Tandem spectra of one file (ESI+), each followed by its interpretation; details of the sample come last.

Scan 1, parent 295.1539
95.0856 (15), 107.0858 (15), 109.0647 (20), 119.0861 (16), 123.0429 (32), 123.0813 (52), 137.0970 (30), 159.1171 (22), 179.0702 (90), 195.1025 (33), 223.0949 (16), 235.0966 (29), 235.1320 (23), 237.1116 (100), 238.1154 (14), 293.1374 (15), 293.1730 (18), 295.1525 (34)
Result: Mass differences fit C2H4O2 to 235.1320. Candidate ion formulas, none certain: C16H23O5+ (92% of fragment height). If right, neutral C16H22O5, [M+H]+. If C16H23O5+: fragment formulas: 237.1116 C13H17O4+, 235.1320 C14H19O3+, 235.0966 C13H15O4+, 223.0949 C12H15O4+, 195.1025 C11H15O3+, 179.0702 C10H11O3+, 159.1171 C12H15+, 137.0970 C9H13O+, 123.0813 C8H11O+, 123.0429 C7H7O2+, 119.0861 C9H11+, 109.0647 C7H9O+, 107.0858 C8H11+, 95.0856 C7H11+. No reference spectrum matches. tR 10.2 min.

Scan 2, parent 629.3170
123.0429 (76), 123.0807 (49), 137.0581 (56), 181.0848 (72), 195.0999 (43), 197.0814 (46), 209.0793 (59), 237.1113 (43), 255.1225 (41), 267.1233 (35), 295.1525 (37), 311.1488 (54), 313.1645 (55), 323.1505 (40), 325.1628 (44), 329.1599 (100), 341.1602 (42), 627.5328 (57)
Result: Candidate ion formulas, none certain: C31H49O13+ (95% of fragment height). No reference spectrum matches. tR 10.3 min.

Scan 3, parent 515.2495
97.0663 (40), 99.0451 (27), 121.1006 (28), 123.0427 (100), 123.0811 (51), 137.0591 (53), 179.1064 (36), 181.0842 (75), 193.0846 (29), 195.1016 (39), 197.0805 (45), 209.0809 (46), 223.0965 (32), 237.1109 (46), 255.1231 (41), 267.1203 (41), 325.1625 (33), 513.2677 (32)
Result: Candidate ion formulas, none certain: C25H39O11+ (96% of fragment height). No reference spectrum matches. tR 10.3 min.

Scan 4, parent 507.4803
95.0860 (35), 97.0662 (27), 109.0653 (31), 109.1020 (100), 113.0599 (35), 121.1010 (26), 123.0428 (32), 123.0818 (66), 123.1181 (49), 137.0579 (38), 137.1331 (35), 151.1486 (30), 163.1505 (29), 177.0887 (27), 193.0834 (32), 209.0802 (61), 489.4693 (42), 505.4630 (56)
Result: Mass differences fit H2O to 489.4693. By mass alone: 123.1181 C9H15+, 109.1020 C8H13+. No confident formula. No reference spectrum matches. tR 10.4 min.

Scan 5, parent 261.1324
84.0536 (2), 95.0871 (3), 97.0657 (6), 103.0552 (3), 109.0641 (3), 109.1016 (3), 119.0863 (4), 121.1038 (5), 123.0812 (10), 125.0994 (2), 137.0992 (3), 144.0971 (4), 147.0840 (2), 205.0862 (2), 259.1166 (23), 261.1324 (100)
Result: Candidate ion formulas, none certain: C12H21O6+ (66% of fragment height); C16H21OS+ (73% of fragment height). If right, neutral C12H20O6, [M+H]+. If C12H21O6+: fragment formulas: 123.0812 C8H11O+, 119.0863 C9H11+, 109.1016 C8H13+, 109.0641 C7H9O+, 103.0552 C8H7+, 97.0657 C6H9O+, 95.0871 C7H11+. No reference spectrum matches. tR 10.4 min.

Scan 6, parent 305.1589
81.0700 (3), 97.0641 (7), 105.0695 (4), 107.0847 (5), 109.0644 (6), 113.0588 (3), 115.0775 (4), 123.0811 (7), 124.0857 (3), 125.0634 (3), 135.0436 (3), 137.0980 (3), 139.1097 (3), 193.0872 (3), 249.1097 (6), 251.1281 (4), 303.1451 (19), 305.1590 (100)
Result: Mass differences fit 3 H2O to 251.1281. By mass alone: 137.0980 C9H13O+, 115.0775 C6H11O2+. Candidate ion formulas, none certain: C15H21N4O3+ (95% of fragment height). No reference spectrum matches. tR 10.4 min.

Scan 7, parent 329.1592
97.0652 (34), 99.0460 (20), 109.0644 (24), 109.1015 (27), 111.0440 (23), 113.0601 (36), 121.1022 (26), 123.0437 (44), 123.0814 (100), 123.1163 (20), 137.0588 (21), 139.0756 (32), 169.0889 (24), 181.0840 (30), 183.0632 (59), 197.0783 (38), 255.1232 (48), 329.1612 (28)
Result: By mass alone: 121.1022 C9H13+, 99.0460 C5H7O2+. Candidate ion formulas, none certain: C17H21N4O3+ (100% of fragment height). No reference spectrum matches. tR 10.5 min.

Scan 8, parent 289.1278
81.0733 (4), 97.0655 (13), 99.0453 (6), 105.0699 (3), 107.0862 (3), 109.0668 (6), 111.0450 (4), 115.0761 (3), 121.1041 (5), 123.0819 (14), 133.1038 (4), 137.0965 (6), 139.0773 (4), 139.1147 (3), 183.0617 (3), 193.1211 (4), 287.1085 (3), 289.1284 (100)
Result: Mass differences fit C6H12O6 to 109.0668. By mass alone: 109.0668 C7H9O+. No confident formula. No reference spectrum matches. tR 10.5 min.

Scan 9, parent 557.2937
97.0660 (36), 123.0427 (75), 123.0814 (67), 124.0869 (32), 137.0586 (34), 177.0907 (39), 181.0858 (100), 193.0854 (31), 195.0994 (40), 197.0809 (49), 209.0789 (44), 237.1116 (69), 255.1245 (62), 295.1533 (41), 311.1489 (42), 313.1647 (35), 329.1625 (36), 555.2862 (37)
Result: Candidate ion formulas, none certain: C28H45O11+ (95% of fragment height). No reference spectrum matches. tR 10.5 min.

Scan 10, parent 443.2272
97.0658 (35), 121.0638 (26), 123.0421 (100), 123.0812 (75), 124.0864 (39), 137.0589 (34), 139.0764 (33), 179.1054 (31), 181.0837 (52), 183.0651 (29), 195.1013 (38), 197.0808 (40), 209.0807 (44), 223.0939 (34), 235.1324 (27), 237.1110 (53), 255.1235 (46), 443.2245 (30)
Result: Best ion formula, uncertain: C20H36NaO9+. A better scan would help confirm this. Confidence 0.72. tR 10.5 min.
Annotated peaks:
- 97.0658: C6H9O+
- 123.0421: C5H8NaO2+
- 123.0812: C8H11O+
- 139.0764: C8H11O2+
- 181.0837: C8H14NaO3+
- 223.0939: C10H16NaO4+
- 443.2245: C20H36NaO9+ (precursor)

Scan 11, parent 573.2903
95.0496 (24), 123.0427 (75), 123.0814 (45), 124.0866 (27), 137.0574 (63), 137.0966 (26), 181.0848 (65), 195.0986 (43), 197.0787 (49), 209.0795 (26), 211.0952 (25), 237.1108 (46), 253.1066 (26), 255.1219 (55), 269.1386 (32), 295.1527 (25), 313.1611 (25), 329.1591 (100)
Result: Candidate ion formulas, none certain: C26H46NaO12+ (100% of fragment height). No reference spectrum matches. tR 10.6 min.

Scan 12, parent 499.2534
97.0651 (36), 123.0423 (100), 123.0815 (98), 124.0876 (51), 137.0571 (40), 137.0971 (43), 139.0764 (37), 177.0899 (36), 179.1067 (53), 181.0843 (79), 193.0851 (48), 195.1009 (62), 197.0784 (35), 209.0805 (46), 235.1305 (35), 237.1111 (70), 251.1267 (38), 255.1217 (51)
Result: Best ion formula, uncertain: C23H40NaO10+. Confidence 0.56. tR 10.6 min.
Annotated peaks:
- 97.0651: C6H9O+
- 123.0423: C5H8NaO2+
- 123.0815: C8H11O+
- 137.0571: C6H10NaO2+
- 137.0971: C9H13O+
- 139.0764: C8H11O2+
- 197.0784: C8H14NaO4+

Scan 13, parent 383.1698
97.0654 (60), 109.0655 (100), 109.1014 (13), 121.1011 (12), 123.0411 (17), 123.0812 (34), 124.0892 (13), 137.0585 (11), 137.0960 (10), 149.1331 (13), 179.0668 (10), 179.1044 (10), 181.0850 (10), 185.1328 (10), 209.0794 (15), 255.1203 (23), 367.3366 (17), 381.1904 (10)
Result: Candidate ion formulas, none certain: C20H23N4O4+ (87% of fragment height). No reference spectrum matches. tR 10.6 min.

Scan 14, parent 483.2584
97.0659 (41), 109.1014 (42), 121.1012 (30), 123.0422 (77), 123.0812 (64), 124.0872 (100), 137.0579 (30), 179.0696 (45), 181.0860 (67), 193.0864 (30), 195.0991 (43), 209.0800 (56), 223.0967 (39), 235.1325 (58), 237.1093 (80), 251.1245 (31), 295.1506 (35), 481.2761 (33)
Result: Candidate ion formulas, none certain: C23H40NaO9+ (96% of fragment height). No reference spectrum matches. tR 10.6 min.

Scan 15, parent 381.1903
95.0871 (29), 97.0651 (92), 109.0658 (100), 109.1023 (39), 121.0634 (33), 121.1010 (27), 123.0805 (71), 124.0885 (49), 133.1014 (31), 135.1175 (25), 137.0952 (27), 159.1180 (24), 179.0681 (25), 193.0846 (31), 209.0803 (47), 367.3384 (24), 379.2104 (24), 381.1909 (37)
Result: Candidate ion formulas, none certain: C20H29O7+ (88% of fragment height). If right, neutral C20H28O7, [M+H]+. If C20H29O7+: peaks explained: 209.0803 C11H13O4+, 193.0846 C11H13O3+, 159.1180 C12H15+, 137.0952 C9H13O+, 135.1175 C10H15+, 133.1014 C10H13+, 123.0805 C8H11O+, 121.1010 C9H13+, 121.0634 C8H9O+, 109.1023 C8H13+, 109.0658 C7H9O+, 97.0651 C6H9O+, 95.0871 C7H11+. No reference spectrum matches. tR 10.6 min.

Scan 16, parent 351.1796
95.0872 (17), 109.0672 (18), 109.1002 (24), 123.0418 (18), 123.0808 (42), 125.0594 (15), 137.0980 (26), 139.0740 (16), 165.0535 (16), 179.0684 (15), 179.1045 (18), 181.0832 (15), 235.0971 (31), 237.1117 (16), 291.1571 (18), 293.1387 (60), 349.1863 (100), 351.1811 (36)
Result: Best ion formula, uncertain: C17H28NaO6+. A better scan would help confirm this. Confidence 0.73. tR 10.6 min.
Annotated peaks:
- 95.0872: C7H11+
- 123.0418: C5H8NaO2+
- 123.0808: C8H11O+
- 137.0980: C9H13O+
- 179.0684: C8H12NaO3+
- 179.1045: C9H16NaO2+
- 181.0832: C8H14NaO3+
- 235.0971: C11H16NaO4+
- 291.1571: C15H24NaO4+
- 351.1811: C17H28NaO6+ (precursor)

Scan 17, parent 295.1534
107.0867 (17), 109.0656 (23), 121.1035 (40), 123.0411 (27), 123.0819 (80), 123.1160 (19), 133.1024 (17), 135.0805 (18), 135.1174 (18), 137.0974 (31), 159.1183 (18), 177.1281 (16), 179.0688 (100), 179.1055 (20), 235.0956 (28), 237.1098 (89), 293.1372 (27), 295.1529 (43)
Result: Best ion formula, uncertain: C14H24NaO5+. A better scan would help confirm this. Confidence 0.66. tR 10.7 min.
Annotated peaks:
- 107.0867: C8H11+
- 109.0656: C7H9O+
- 123.0411: C5H8NaO2+
- 123.0819: C8H11O+
- 133.1024: C10H13+
- 135.0805: C9H11O+
- 135.1174: C10H15+
- 137.0974: C9H13O+
- 159.1183: C12H15+
- 177.1281: C12H17O+
- 179.0688: C8H12NaO3+
- 235.0956: C11H16NaO4+
- 295.1529: C14H24NaO5+ (precursor)

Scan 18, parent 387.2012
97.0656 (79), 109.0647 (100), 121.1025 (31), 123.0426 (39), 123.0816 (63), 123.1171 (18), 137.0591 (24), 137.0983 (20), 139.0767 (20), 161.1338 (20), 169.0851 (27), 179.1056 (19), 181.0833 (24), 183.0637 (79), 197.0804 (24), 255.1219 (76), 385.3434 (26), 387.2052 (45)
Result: Best ion formula, uncertain: C17H32NaO8+. Another ion of the same compound would help confirm this. Confidence 0.51. tR 10.7 min.
Annotated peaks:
- 97.0656: C6H9O+
- 109.0647: C7H9O+
- 121.1025: C9H13+
- 123.0816: C8H11O+
- 123.1171: C9H15+
- 139.0767: C8H11O2+
- 161.1338: C12H17+
- 181.0833: C8H14NaO3+
- 255.1219: C11H20NaO5+

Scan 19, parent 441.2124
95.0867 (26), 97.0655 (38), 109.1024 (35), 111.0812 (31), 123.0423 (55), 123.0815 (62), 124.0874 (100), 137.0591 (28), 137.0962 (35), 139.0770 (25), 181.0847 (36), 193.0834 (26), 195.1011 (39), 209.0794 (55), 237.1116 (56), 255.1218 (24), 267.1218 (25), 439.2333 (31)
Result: By mass alone: 109.1024 C8H13+, 95.0867 C7H11+. Candidate ion formulas, none certain: C23H29N4O5+ (95% of fragment height). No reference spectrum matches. tR 10.8 min.

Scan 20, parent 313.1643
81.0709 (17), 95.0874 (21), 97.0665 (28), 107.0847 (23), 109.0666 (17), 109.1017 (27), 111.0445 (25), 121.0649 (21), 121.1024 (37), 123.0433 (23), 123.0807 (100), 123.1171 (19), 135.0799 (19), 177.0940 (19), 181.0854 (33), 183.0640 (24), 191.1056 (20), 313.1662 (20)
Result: Best ion formula, uncertain: C14H26NaO6+. Another ion of the same compound would help confirm this. Confidence 0.53. tR 10.8 min.
Annotated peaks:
- 81.0709: C6H9+
- 95.0874: C7H11+
- 97.0665: C6H9O+
- 109.0666: C7H9O+
- 109.1017: C8H13+
- 111.0445: C6H7O2+
- 121.0649: C8H9O+
- 121.1024: C9H13+
- 123.0807: C8H11O+
- 123.1171: C9H15+
- 181.0854: C8H14NaO3+
- 183.0640: C7H12NaO4+
- 313.1662: C14H26NaO6+ (precursor)

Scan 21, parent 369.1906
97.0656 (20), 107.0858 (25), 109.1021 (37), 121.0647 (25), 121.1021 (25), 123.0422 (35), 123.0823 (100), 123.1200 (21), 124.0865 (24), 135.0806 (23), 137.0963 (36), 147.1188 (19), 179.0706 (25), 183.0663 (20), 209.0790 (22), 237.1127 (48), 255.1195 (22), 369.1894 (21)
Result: Best ion formula, uncertain: C17H30NaO7+. A better scan would help confirm this. Confidence 0.57. tR 10.9 min.
Annotated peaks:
- 97.0656: C6H9O+
- 107.0858: C8H11+
- 109.1021: C8H13+
- 121.0647: C8H9O+
- 121.1021: C9H13+
- 123.0422: C5H8NaO2+
- 123.0823: C8H11O+
- 135.0806: C9H11O+
- 137.0963: C9H13O+
- 147.1188: C11H15+
- 179.0706: C10H11O3+
- 183.0663: C9H11O4+
- 209.0790: C9H14NaO4+
- 237.1127: C11H18NaO4+
- 255.1195: C11H20NaO5+
- 369.1894: C17H30NaO7+ (precursor)

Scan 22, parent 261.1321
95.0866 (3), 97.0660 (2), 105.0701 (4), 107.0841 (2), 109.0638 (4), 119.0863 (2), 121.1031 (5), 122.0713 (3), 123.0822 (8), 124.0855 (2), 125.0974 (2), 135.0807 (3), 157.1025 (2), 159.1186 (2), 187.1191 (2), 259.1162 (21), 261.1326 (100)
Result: Best ion formula, uncertain: C12H21O6+. A better scan would help confirm this. Confidence 0.73. tR 10.9 min.
Annotated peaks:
- 95.0866: C7H11+
- 97.0660: C6H9O+
- 105.0701: C8H9+
- 107.0841: C8H11+
- 109.0638: C7H9O+
- 119.0863: C9H11+
- 121.1031: C9H13+
- 123.0822: C8H11O+
- 125.0974: C8H13O+
- 135.0807: C9H11O+
- 261.1326: C12H21O6+ (precursor)

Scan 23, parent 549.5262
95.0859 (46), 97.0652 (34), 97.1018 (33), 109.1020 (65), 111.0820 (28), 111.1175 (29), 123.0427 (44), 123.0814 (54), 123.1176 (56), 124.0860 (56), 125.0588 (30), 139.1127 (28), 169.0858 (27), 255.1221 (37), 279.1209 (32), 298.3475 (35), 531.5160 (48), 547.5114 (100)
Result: Mass differences fit H2O to 531.5160. Candidate ion formulas, none certain: C36H69O3+ (76% of fragment height). If C36H69O3+: assigned ions: 531.5160 C36H67O2+, 169.0858 C9H13O3+, 139.1127 C9H15O+, 125.0588 C7H9O2+, 123.1176 C9H15+, 123.0814 C8H11O+, 123.0427 C7H7O2+, 111.1175 C8H15+, 111.0820 C7H11O+, 109.1020 C8H13+, 97.1018 C7H13+, 97.0652 C6H9O+, 95.0859 C7H11+. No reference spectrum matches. tR 10.9 min.

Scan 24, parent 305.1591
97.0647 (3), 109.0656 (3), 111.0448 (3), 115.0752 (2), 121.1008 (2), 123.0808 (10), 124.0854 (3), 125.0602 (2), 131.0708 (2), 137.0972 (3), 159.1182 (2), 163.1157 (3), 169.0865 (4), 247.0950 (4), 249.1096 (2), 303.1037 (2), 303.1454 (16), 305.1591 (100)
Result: Best ion formula, uncertain: C14H25O7+. This spectrum alone may not be enough to confirm it. Confidence 0.62. tR 10.9 min.
Annotated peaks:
- 97.0647: C6H9O+
- 109.0656: C7H9O+
- 111.0448: C6H7O2+
- 115.0752: C6H11O2+
- 121.1008: C9H13+
- 123.0808: C8H11O+
- 125.0602: C7H9O2+
- 131.0708: C6H11O3+
- 137.0972: C9H13O+
- 159.1182: C12H15+
- 169.0865: C9H13O3+
- 305.1591: C14H25O7+ (precursor)

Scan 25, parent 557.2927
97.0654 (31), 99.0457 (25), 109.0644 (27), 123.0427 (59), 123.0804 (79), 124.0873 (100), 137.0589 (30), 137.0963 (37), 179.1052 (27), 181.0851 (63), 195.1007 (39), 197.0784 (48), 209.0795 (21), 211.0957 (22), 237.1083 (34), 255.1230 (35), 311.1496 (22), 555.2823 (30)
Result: Candidate ion formulas, none certain: C26H46NaO11+ (100% of fragment height). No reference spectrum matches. tR 11.1 min.

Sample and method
Source: Homo sapiens
Instrument: maXis
Method: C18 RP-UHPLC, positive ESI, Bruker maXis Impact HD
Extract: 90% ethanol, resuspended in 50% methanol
Material: feces (swab extract)
Study: feeding study
